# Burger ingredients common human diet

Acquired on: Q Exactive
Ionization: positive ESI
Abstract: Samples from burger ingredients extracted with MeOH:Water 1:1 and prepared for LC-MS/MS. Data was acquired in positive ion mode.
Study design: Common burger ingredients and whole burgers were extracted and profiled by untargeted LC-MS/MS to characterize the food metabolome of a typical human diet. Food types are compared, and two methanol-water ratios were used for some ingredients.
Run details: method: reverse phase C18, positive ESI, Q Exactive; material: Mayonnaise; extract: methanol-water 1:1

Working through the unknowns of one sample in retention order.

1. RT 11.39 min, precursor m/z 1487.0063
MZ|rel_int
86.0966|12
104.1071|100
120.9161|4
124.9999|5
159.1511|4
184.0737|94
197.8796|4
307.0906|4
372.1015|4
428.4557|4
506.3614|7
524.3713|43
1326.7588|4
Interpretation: No annotation.

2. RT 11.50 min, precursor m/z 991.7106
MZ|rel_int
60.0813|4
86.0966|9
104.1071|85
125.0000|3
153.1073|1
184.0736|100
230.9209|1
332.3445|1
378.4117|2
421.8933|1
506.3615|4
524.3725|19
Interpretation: No annotation.

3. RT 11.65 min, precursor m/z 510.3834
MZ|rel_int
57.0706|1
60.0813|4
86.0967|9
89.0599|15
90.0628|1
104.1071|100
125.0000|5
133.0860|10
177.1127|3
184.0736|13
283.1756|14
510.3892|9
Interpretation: Candidate ion formulas, none certain: C26H56NO6S+ 0.33.
